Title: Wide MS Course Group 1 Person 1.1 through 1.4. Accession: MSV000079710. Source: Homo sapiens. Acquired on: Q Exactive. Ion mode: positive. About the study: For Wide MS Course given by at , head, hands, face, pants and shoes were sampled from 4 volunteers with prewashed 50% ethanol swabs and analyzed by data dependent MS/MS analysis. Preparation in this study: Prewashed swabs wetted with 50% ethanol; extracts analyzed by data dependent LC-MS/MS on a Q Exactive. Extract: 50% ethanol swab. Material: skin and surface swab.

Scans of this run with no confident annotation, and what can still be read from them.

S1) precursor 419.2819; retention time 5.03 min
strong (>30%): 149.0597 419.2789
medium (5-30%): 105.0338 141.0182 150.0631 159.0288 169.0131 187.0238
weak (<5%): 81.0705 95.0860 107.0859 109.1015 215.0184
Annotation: Small ions: 159.0288 C6H7O5+, 141.0182 C6H5O4+. Formula candidates: C22H43O5S+ 0.21; C24H40N2O2P+ 0.12. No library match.

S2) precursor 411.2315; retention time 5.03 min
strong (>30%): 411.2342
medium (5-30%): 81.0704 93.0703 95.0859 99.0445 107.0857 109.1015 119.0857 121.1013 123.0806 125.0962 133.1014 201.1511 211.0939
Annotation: Small ions: 133.1014 C10H13+, 121.1013 C9H13+, 119.0857 C9H11+, 109.1015 C8H13+, 107.0857 C8H11+, 99.0445 C5H7O2+, 95.0859 C7H11+, 93.0703 C7H9+, 81.0704 C6H9+. No confident formula. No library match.

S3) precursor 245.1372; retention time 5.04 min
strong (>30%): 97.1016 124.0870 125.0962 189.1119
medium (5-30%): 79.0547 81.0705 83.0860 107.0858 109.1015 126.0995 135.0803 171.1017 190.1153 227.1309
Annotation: Small ions: 171.1017 C9H15O3+, 124.0870 C6H10N3+, 109.1015 C8H13+, 107.0858 C8H11+, 97.1016 C7H13+, 83.0860 C6H11+, 81.0705 C6H9+, 79.0547 C6H7+. No confident formula. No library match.

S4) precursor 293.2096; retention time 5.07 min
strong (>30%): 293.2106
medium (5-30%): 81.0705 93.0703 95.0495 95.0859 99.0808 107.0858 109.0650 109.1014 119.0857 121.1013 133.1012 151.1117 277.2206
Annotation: The ion is C18H29O3+. Likely class: Fatty Acyls. Estimated probability 1.00.
Assigned peaks: 293.2106: C18H29O3+ precursor; 151.1117: C10H15O+; 133.1012: C10H13+; 121.1013: C9H13+; 119.0857: C9H11+; 109.1014: C8H13+; 109.0650: C7H9O+; 107.0858: C8H11+; 99.0808: C6H11O+; 95.0859: C7H11+; 95.0495: C6H7O+; 93.0703: C7H9+; 81.0705: C6H9+

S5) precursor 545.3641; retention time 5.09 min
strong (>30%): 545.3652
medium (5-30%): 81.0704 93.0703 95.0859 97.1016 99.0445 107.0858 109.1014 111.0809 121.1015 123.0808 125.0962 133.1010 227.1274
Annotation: Small ions: 133.1010 C10H13+, 121.1015 C9H13+, 111.0809 C7H11O+, 109.1014 C8H13+, 107.0858 C8H11+, 99.0445 C5H7O2+, 97.1016 C7H13+, 95.0859 C7H11+, 93.0703 C7H9+, 81.0704 C6H9+. No confident formula. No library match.

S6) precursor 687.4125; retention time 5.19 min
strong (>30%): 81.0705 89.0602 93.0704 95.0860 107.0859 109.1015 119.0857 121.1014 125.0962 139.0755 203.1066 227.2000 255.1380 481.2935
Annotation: Small ions: 139.0755 C8H11O2+, 121.1014 C9H13+, 119.0857 C9H11+, 109.1015 C8H13+, 107.0859 C8H11+, 95.0860 C7H11+, 93.0704 C7H9+, 89.0602 C4H9O2+, 81.0705 C6H9+. Often a marker: 89.0602 (polyethylene glycol unit); isomers are possible. Formula candidates: C39H59O10+ 0.12. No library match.

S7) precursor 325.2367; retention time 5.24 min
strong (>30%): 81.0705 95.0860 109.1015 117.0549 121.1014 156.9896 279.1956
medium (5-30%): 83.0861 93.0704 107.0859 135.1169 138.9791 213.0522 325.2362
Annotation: The ion is C19H33O4+. This scan alone may not settle the call. Estimated probability 0.94.
Assigned peaks: 325.2362: C19H33O4+ precursor; 279.1956: C17H27O3+ (loss of C2H6O); 135.1169: C10H15+; 121.1014: C9H13+; 117.0549: C5H9O3+; 109.1015: C8H13+; 107.0859: C8H11+; 95.0860: C7H11+; 93.0704: C7H9+; 83.0861: C6H11+; 81.0705: C6H9+

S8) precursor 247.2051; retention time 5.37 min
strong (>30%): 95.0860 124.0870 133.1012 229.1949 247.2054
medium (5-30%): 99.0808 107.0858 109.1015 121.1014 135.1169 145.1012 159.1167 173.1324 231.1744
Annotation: The ion is C17H27O+. Estimated probability 1.00.
Assigned peaks: 247.2054: C17H27O+ precursor; 231.1744: C16H23O+ (loss of CH4); 229.1949: C17H25+ (loss of H2O); 173.1324: C13H17+ (loss of C4H10O); 159.1167: C12H15+ (loss of C5H12O); 145.1012: C11H13+; 135.1169: C10H15+; 133.1012: C10H13+; 121.1014: C9H13+; 109.1015: C8H13+; 107.0858: C8H11+; 99.0808: C6H11O+; 95.0860: C7H11+

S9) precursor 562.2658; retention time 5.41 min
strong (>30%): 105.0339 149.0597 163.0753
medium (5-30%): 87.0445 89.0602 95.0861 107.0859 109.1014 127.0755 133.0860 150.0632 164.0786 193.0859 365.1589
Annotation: Ion C29H40NO10+, likely [M+NH4]+ of C29H36O10; structure open. Likely class: Benzene and substituted derivatives. This scan alone may not settle the call. Estimated probability 0.80.
Assigned peaks: 365.1589: C19H25O7+; 193.0859: C11H13O3+; 163.0753: C10H11O2+; 149.0597: C9H9O2+; 133.0860: C6H13O3+; 127.0755: C7H11O2+; 109.1014: C8H13+; 107.0859: C8H11+; 105.0339: C7H5O+; 95.0861: C7H11+; 89.0602: C4H9O2+; 87.0445: C4H7O2+

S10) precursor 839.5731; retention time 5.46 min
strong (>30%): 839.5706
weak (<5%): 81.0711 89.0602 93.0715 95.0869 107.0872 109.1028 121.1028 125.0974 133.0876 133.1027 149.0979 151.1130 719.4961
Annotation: Tentative composition C41H84NaO15+. Another ion of the same compound would help confirm this.

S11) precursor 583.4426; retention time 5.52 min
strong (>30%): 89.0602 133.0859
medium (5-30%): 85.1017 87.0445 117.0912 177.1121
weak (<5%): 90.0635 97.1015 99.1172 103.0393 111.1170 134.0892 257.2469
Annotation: Likely Polidocanol, CCCCCCCCCCCCOCCOCCOCCOCCOCCOCCOCCOCCOCCO or a close isomer (C30H62O10, [M+H]+). Likely class: Organooxygen compounds. Estimated probability 0.83.
Chance of each structure for C30H62O10 [M+H]+: Polidocanol, CCCCCCCCCCCCOCCOCCOCCOCCOCCOCCOCCOCCOCCO: 83%; not listed: 17%
Assigned peaks: 177.1121: C8H17O4+; 133.0859: C6H13O3+; 117.0912: C6H13O2+; 97.1015: C7H13+; 89.0602: C4H9O2+; 87.0445: C4H7O2+; 85.1017: C6H13+

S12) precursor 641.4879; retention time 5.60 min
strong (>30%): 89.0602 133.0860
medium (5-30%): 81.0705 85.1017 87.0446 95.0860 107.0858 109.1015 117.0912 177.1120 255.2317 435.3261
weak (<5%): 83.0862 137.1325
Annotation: Small ions: 133.0860 C6H13O3+, 117.0912 C6H13O2+, 109.1015 C8H13+, 107.0858 C8H11+, 95.0860 C7H11+, 89.0602 C4H9O2+, 87.0446 C4H7O2+, 85.1017 C6H13+, 81.0705 C6H9+. Often a marker: 133.0860 (polyethylene glycol unit), 89.0602 (polyethylene glycol unit); isomers are possible. No confident formula. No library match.

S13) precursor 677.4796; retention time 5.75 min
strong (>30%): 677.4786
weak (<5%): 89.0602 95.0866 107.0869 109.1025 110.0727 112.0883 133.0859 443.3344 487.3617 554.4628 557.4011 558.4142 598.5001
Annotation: Tentative composition C34H70NaO11+. Another ion of the same compound would help confirm this. Estimated probability 0.68.
Assigned peaks: 677.4786: C34H70NaO11+ precursor; 557.4011: C29H58NaO8+; 487.3617: C25H52NaO7+; 443.3344: C23H48NaO6+; 133.0859: C6H13O3+; 89.0602: C4H9O2+

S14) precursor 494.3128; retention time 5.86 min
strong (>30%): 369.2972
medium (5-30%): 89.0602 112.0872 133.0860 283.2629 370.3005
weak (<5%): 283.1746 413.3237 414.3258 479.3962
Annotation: Small ions: 133.0860 C6H13O3+, 112.0872 C5H10N3+, 89.0602 C4H9O2+. Often a marker: 89.0602 (polyethylene glycol unit); isomers are possible. No confident formula. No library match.

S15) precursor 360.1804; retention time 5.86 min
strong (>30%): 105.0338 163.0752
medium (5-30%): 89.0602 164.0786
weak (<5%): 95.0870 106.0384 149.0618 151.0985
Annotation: Tentative composition C20H26NO5+. Another ion of the same compound would help confirm this. Estimated probability 0.89.
Assigned peaks: 163.0752: C10H11O2+; 105.0338: C7H5O+

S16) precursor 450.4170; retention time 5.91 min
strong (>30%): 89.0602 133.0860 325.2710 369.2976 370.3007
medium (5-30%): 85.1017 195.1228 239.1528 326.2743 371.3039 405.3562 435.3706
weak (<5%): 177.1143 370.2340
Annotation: Small ions: 133.0860 C6H13O3+, 89.0602 C4H9O2+, 85.1017 C6H13+. Often a marker: 133.0860 (polyethylene glycol unit), 89.0602 (polyethylene glycol unit); isomers are possible. No confident formula. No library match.

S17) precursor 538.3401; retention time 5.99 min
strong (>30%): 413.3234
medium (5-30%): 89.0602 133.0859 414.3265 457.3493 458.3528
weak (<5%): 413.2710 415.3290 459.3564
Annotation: Small ions: 133.0859 C6H13O3+, 89.0602 C4H9O2+. No confident formula. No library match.

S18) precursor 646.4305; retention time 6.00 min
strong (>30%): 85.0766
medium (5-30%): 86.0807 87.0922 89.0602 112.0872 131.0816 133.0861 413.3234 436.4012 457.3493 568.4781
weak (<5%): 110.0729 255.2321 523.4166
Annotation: Small ions: 133.0861 C6H13O3+, 131.0816 C5H11N2O2+, 112.0872 C5H10N3+, 89.0602 C4H9O2+, 87.0922 C4H11N2+, 85.0766 C4H9N2+. No confident formula. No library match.

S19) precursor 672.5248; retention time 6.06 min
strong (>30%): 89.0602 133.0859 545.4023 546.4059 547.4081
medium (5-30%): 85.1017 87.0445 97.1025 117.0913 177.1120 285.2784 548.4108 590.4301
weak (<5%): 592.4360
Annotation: Tentatively CCCCCCCCCCCCCCOCCOCCOCCOCCOCCOCCOCCOCCOCCOCCO or a related isomer (C34H70O11, [M+NH4]+). Likely class: Organooxygen compounds. Estimated probability 0.52.
Chance of each structure for C34H70O11 [M+NH4]+: CCCCCCCCCCCCCCOCCOCCOCCOCCOCCOCCOCCOCCOCCOCCO: 38%; not listed: 62%
Assigned peaks: 285.2784: C18H37O2+; 177.1120: C8H17O4+; 133.0859: C6H13O3+; 117.0913: C6H13O2+; 89.0602: C4H9O2+; 87.0445: C4H7O2+; 85.1017: C6H13+

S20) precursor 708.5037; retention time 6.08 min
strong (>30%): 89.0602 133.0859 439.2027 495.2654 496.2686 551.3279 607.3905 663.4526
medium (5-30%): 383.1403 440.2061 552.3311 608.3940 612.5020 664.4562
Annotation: Small ions: 133.0859 C6H13O3+, 89.0602 C4H9O2+. Often a marker: 133.0859 (polyethylene glycol unit), 89.0602 (polyethylene glycol unit); isomers are possible. No confident formula. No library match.

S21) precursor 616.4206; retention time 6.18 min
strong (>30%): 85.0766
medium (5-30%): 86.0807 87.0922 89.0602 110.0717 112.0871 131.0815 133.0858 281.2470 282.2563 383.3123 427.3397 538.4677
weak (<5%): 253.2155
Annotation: Small ions: 133.0858 C6H13O3+, 131.0815 C5H11N2O2+, 112.0871 C5H10N3+, 110.0717 C5H8N3+, 89.0602 C4H9O2+, 87.0922 C4H11N2+, 85.0766 C4H9N2+. No confident formula. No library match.

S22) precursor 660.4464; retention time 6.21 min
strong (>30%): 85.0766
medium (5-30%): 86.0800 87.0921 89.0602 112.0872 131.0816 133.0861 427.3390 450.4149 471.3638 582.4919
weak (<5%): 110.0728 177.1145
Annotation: Small ions: 133.0861 C6H13O3+, 131.0816 C5H11N2O2+, 112.0872 C5H10N3+, 89.0602 C4H9O2+, 87.0921 C4H11N2+, 85.0766 C4H9N2+. No confident formula. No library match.

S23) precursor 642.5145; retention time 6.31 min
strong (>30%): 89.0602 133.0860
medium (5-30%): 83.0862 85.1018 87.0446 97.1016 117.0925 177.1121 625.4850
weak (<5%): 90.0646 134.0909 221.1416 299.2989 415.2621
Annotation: Tentatively CCCCCCCCCCCCCCCOCCOCCOCCOCCOCCOCCOCCOCCOCCO or a related isomer (C33H68O10, [M+NH4]+). Likely class: Organooxygen compounds. Estimated probability 0.51.
Chance of each structure for C33H68O10 [M+NH4]+: CCCCCCCCCCCCCCCOCCOCCOCCOCCOCCOCCOCCOCCOCCO: 51%; not listed: 49%
Assigned peaks: 177.1121: C8H17O4+; 133.0860: C6H13O3+; 97.1016: C7H13+; 89.0602: C4H9O2+; 87.0446: C4H7O2+; 85.1018: C6H13+; 83.0862: C6H11+

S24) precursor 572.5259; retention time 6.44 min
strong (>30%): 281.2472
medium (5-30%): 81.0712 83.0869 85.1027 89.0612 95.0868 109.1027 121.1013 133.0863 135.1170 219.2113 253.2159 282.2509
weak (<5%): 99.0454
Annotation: Formula candidates: C34H70NO5+ 0.54. Top candidate: [M+NH4]+ of C34H66O5. If C34H70NO5+: main product ions: 281.2472 C18H33O2+, 253.2159 C16H29O2+, 219.2113 C16H27+, 135.1170 C10H15+, 121.1013 C9H13+. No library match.

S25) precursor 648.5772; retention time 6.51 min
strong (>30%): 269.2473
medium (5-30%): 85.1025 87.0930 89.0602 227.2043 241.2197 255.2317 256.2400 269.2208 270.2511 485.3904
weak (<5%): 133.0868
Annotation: Small ions: 89.0602 C4H9O2+. Formula candidates: C37H78NO7+ 0.21. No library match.

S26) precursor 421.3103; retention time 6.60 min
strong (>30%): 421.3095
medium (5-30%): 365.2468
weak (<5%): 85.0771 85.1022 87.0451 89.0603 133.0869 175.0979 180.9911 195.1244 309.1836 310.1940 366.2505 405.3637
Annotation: Small ions: 89.0603 C4H9O2+. Often a marker: 89.0603 (polyethylene glycol unit); isomers are possible. Formula candidates: C29H41O2+ 0.56. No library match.

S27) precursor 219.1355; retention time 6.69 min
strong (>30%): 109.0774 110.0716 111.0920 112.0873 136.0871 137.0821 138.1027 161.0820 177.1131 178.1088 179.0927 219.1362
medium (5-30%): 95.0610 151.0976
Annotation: The ion is C10H15N6+. Estimated probability 0.97.
Assigned peaks: 219.1362: C10H15N6+ precursor; 178.1088: C8H12N5+ (loss of C2H3N); 161.0820: C8H9N4+ (loss of C2H6N2); 151.0976: C7H11N4+ (loss of C3H4N2); 138.1027: C7H12N3+ (loss of C3H3N3); 137.0821: C6H9N4+ (loss of C4H6N2); 136.0871: C7H10N3+ (loss of C3H5N3); 112.0873: C5H10N3+; 111.0920: C6H11N2+; 110.0716: C5H8N3+; 95.0610: C5H7N2+

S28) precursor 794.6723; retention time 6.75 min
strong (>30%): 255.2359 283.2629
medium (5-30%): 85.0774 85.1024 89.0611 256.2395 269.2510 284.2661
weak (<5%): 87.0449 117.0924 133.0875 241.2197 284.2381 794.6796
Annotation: Ion C44H92NO10+, likely [M+NH4]+ of C44H88O10; structure open.

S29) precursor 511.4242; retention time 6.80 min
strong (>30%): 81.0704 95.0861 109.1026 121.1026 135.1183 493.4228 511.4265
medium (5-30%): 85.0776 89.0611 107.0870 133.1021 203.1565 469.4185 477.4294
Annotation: Small ions: 95.0861 C7H11+, 81.0704 C6H9+. No confident formula. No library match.
